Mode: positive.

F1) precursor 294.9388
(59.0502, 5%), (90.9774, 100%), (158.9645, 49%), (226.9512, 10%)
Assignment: Likely inorganic or metal-containing ion. Confidence 0.80. tR 26 s. CE 40.

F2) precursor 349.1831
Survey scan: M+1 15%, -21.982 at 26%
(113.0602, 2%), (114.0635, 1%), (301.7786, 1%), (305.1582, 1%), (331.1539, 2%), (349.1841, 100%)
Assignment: Likely heptaethylene glycol, OCCOCCOCCOCCOCCOCCOCCO (C14H30O8, [M+Na]+). tR 26 s. CE 40.

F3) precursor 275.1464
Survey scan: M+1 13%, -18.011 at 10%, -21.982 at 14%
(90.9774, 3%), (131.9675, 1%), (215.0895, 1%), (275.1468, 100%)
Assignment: The ion is C11H24NaO6+. Another ion of the same compound would help confirm this. tR 26 s. CE 40.

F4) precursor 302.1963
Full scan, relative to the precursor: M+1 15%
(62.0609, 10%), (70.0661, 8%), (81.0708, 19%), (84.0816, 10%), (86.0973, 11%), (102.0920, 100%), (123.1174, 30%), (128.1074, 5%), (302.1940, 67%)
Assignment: Tentative formulas, best first: C15H28NO5+, score 0.88. Top candidate: [M+H]+ of C15H27NO5. Under C15H28NO5+: fragment formulas: 128.1074 C7H14NO+, 123.1174 C9H15+, 102.0920 C5H12NO+, 86.0973 C5H12N+, 84.0816 C5H10N+, 81.0708 C6H9+, 70.0661 C4H8N+, 62.0609 C2H8NO+. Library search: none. tR 27 s. CE 40.

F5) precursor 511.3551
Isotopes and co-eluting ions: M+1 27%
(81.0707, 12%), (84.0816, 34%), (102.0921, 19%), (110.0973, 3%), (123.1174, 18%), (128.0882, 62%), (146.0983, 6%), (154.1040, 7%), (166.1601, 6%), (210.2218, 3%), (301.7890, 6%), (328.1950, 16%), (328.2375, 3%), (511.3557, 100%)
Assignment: Small ions: 166.1601 C11H20N+, 123.1174 C9H15+, 110.0973 C7H12N+, 102.0921 C5H12NO+, 84.0816 C5H10N+, 81.0707 C6H9+. Formula: undetermined. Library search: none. tR 27 s. CE 40.

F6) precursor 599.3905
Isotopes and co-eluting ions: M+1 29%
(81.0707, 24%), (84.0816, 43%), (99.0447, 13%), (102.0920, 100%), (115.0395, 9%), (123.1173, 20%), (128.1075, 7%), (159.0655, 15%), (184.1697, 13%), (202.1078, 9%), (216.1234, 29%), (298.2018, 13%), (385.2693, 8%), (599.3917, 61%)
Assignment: Small ions: 128.1075 C7H14NO+, 123.1173 C9H15+, 115.0395 C5H7O3+, 102.0920 C5H12NO+, 99.0447 C5H7O2+, 84.0816 C5H10N+, 81.0707 C6H9+. Formula: undetermined. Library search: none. tR 27 s. CE 40.

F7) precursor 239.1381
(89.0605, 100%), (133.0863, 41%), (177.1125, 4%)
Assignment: Likely formula C12H18N2O3 ([M+H]+, ion C12H19N2O3+). Confidence 0.86. The spectrum may be mixed. tR 27 s. CE 40.
Ranked candidates for C12H18N2O3 [M+H]+: Secobarbital, C=CCC1(C(C)CCC)C(O)=NC(=O)N=C1O, p=15%; none of these, p=85%

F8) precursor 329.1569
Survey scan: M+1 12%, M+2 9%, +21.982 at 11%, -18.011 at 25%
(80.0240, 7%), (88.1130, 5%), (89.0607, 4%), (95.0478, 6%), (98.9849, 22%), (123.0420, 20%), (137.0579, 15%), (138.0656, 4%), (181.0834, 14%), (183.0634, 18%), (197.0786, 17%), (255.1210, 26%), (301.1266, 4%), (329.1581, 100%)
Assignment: Likely formula C14H26O7 ([M+Na]+, ion C14H26NaO7+). A better scan would help confirm this. Confidence 0.77. tR 28 s. CE 40.
Annotated peaks: 329.1581 C14H26NaO7+ precursor; 301.1266 C12H22NaO7+ (loss of C2H4); 255.1210 C11H20NaO5+ (loss of C3H6O2); 183.0634 C7H12NaO4+; 137.0579 C6H10NaO2+; 123.0420 C5H8NaO2+; 95.0478 C4H8NaO+; 89.0607 C4H9O2+

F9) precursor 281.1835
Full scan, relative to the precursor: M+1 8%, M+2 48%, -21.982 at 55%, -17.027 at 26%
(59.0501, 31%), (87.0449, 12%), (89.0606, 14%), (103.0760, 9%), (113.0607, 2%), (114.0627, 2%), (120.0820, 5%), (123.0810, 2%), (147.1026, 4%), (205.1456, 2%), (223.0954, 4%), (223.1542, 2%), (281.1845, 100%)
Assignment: Small ions: 147.1026 C7H15O3+, 113.0607 C6H9O2+, 103.0760 C5H11O2+, 89.0606 C4H9O2+, 87.0449 C4H7O2+. Formula: undetermined. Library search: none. tR 28 s. CE 40.

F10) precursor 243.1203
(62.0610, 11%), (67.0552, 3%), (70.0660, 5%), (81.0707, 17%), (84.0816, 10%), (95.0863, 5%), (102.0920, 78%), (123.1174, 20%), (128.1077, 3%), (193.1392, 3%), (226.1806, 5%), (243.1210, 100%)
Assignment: Small ions: 81.0707 C6H9+, 62.0610 C2H8NO+. Formula: undetermined. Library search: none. The spectrum may be mixed. tR 28 s. CE 40.

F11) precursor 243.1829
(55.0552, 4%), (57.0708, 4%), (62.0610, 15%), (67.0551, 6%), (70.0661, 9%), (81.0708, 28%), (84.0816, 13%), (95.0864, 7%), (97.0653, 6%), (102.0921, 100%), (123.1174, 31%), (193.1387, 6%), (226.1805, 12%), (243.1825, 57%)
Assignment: Likely multiply charged ion. Another ion of the same compound would help confirm this. Confidence 0.90. The spectrum may be mixed. tR 28 s. CE 40.

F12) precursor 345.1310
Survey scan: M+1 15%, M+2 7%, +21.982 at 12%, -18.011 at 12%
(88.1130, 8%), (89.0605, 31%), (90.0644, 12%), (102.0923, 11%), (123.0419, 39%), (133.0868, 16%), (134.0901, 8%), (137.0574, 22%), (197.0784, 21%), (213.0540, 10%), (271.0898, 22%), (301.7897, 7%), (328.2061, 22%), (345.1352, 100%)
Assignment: Small ions: 133.0868 C6H13O3+, 102.0923 C5H12NO+, 89.0605 C4H9O2+, 88.1130 C5H14N+. Formula: undetermined. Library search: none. tR 28 s. CE 40.

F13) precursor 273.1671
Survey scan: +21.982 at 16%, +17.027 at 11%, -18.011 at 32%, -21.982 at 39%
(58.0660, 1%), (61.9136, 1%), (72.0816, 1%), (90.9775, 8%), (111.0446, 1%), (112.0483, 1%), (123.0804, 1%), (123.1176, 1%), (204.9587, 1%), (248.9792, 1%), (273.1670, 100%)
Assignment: Small ions: 123.1176 C9H15+, 72.0816 C4H10N+, 58.0660 C3H8N+. Formula: undetermined. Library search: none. tR 28 s. CE 40.

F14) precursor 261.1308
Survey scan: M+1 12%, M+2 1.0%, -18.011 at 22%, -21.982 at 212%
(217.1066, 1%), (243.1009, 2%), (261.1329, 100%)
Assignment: Ion formula probably C10H22NaO6+. tR 29 s. CE 40.

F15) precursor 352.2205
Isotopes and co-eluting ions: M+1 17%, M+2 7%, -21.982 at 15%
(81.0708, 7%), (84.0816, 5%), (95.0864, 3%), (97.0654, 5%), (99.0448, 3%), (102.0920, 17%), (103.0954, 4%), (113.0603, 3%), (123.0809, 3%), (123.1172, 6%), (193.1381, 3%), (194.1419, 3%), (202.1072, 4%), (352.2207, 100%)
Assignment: Small ions: 123.1172 C9H15+, 123.0809 C8H11O+, 113.0603 C6H9O2+, 102.0920 C5H12NO+, 99.0448 C5H7O2+, 97.0654 C6H9O+, 95.0864 C7H11+, 84.0816 C5H10N+, 81.0708 C6H9+. Tentative formulas, best first: C16H31N3NaO4+, score 0.18. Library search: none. tR 29 s. CE 40.

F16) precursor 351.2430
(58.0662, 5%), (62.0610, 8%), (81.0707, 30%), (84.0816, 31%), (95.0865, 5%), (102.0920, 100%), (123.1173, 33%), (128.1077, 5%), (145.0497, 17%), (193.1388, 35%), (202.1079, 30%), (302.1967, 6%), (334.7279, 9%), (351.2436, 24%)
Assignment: Small ions: 123.1173 C9H15+, 102.0920 C5H12NO+, 95.0865 C7H11+, 84.0816 C5H10N+, 81.0707 C6H9+. Formula: undetermined. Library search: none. The spectrum may be mixed. tR 29 s. CE 40.

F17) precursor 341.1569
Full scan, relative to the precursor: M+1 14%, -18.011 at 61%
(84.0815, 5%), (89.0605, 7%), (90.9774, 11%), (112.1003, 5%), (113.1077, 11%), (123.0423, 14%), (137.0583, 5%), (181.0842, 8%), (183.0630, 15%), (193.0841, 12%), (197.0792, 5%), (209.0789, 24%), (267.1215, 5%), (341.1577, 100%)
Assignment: Small ions: 113.1077 C6H13N2+, 89.0605 C4H9O2+, 84.0815 C5H10N+. Tentative formulas, best first: C13H21N6O5+, score 0.39. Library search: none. tR 29 s. CE 40.

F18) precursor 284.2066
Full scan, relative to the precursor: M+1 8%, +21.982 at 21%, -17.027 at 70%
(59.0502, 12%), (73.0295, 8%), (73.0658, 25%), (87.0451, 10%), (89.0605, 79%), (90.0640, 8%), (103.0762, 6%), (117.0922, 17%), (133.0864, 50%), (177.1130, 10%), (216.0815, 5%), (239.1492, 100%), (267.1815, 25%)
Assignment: The ion is C12H30NO6+. Likely class: Organooxygen compounds. Confidence 0.98. tR 29 s. CE 40.
Annotated peaks: 267.1815 C12H27O6+ (loss of NH3); 133.0864 C6H13O3+; 117.0922 C6H13O2+; 103.0762 C5H11O2+; 89.0605 C4H9O2+; 87.0451 C4H7O2+; 73.0658 C4H9O+; 73.0295 C3H5O2+; 59.0502 C3H7O+

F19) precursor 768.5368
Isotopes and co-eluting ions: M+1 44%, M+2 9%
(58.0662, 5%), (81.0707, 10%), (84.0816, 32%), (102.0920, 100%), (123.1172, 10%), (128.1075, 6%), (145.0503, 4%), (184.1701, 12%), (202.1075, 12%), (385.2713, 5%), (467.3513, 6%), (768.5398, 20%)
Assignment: Small ions: 128.1075 C7H14NO+, 123.1172 C9H15+, 102.0920 C5H12NO+, 84.0816 C5H10N+, 81.0707 C6H9+. Formula: undetermined. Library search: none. tR 29 s. CE 40.

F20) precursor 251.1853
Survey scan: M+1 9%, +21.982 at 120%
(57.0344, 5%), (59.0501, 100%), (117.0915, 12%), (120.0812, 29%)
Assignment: Tentative formulas, best first: C12H27O5+, score 0.82. Top candidate: [M+H]+ of C12H26O5. Under C12H27O5+: peaks explained: 117.0915 C6H13O2+, 59.0501 C3H7O+, 57.0344 C3H5O+. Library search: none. tR 29 s. CE 40.

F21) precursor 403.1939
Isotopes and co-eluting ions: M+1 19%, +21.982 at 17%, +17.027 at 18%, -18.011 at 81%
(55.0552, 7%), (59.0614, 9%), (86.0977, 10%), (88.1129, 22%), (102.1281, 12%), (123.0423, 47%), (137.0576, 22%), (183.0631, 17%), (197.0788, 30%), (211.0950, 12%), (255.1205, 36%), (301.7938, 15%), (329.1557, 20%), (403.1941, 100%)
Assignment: Small ions: 102.1281 C6H16N+, 88.1129 C5H14N+. Formula: undetermined. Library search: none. tR 30 s. CE 40.

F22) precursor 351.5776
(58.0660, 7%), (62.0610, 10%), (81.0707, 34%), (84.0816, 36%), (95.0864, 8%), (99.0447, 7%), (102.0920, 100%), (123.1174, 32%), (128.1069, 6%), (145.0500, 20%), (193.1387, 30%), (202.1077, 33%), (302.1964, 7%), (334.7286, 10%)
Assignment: Small ions: 123.1174 C9H15+, 102.0920 C5H12NO+, 99.0447 C5H7O2+, 95.0864 C7H11+, 84.0816 C5H10N+, 81.0707 C6H9+, 62.0610 C2H8NO+, 58.0660 C3H8N+. Formula: undetermined. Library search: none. The spectrum may be mixed. tR 30 s. CE 40.

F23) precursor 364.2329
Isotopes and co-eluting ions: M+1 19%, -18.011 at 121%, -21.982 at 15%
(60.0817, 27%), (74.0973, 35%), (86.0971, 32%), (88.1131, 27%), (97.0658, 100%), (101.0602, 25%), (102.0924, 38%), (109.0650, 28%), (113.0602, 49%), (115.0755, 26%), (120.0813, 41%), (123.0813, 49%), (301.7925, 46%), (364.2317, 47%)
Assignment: Ion formula probably C17H34NO7+. Confidence 0.62. tR 30 s. CE 40.
Annotated peaks: 364.2317 C17H34NO7+ precursor; 123.0813 C8H11O+; 120.0813 C8H10N+; 115.0755 C6H11O2+; 113.0602 C6H9O2+; 109.0650 C7H9O+; 102.0924 C5H12NO+; 101.0602 C5H9O2+; 97.0658 C6H9O+; 88.1131 C5H14N+; 86.0971 C5H12N+; 74.0973 C4H12N+; 60.0817 C3H10N+

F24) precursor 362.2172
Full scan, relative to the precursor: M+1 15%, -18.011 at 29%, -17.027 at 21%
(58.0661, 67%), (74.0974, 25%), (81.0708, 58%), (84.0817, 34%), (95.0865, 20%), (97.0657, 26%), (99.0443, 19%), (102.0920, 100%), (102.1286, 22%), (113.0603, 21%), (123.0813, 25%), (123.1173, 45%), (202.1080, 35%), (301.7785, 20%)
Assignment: Ion formula probably C17H32NO7+. Confidence 0.70. tR 30 s. CE 40.
Annotated peaks: 202.1080 C9H16NO4+; 123.1173 C9H15+; 123.0813 C8H11O+; 113.0603 C6H9O2+; 99.0443 C5H7O2+; 97.0657 C6H9O+; 95.0865 C7H11+; 81.0708 C6H9+

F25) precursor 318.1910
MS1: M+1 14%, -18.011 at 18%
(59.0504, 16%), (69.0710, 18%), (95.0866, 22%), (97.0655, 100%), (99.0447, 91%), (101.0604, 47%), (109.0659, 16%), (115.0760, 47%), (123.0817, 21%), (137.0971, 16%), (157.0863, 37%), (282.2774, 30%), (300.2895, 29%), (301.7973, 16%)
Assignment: Likely formula C15H24O6 ([M+NH4]+, ion C15H28NO6+). Confidence 0.87. tR 30 s. CE 40.
Ranked candidates for C15H24O6 [M+NH4]+: CC=COC1C(C2COC(C)(C)O2)OC2OC(C)(C)OC21, p=11%; none of these, p=89%
Annotated peaks: 157.0863 C8H13O3+; 137.0971 C9H13O+; 123.0817 C8H11O+; 115.0760 C6H11O2+; 109.0659 C7H9O+; 101.0604 C5H9O2+; 99.0447 C5H7O2+; 97.0655 C6H9O+; 95.0866 C7H11+; 69.0710 C5H9+; 59.0504 C3H7O+

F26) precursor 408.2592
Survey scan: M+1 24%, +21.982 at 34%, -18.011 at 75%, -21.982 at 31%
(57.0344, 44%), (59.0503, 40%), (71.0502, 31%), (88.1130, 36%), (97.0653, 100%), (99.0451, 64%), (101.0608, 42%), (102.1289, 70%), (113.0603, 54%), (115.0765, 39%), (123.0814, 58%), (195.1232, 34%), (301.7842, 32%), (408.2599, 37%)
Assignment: Ion formula probably C19H38NO8+. Confidence 0.81. tR 31 s. CE 40.
Annotated peaks: 408.2599 C19H38NO8+ precursor; 195.1232 C8H19O5+; 123.0814 C8H11O+; 115.0765 C6H11O2+; 113.0603 C6H9O2+; 101.0608 C5H9O2+; 99.0451 C5H7O2+; 97.0653 C6H9O+; 71.0502 C4H7O+; 59.0503 C3H7O+; 57.0344 C3H5O+

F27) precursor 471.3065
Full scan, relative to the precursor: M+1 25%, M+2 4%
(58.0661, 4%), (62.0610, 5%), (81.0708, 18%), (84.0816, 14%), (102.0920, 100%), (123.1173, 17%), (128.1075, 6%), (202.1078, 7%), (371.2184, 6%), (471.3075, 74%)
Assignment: Likely formula C24H42N2O7 ([M+H]+, ion C24H43N2O7+). Confidence 0.77. tR 31 s. CE 40.
Annotated peaks: 471.3075 C24H43N2O7+ precursor; 202.1078 C9H16NO4+; 128.1075 C7H14NO+; 123.1173 C9H15+; 102.0920 C5H12NO+; 84.0816 C5H10N+; 81.0708 C6H9+; 62.0610 C2H8NO+; 58.0661 C3H8N+

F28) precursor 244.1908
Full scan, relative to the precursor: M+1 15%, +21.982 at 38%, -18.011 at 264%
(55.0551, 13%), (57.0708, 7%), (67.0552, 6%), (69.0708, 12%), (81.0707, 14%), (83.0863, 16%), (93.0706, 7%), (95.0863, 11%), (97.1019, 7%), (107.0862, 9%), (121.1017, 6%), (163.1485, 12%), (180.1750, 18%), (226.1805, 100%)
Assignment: Likely formula C13H25NO3 ([M+H]+, ion C13H26NO3+). tR 31 s. CE 40.

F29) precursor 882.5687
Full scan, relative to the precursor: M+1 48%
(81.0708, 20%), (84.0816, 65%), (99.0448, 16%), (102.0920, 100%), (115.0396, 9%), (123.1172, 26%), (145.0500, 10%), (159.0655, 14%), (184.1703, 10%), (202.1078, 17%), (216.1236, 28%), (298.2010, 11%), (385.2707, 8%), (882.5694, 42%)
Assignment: Small ions: 123.1172 C9H15+, 115.0396 C5H7O3+, 102.0920 C5H12NO+, 99.0448 C5H7O2+, 84.0816 C5H10N+, 81.0708 C6H9+. Formula: undetermined. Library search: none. tR 32 s. CE 40.

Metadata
Species: Homo sapiens; Rickettsia parkeri
Mass spectrometer: Thermo Q Exactive HF hybrid Orbitrap
Sample: time: 4 days; material: A549 cells; treatment: Rickettsia parkeri infection; strain: A549
Title: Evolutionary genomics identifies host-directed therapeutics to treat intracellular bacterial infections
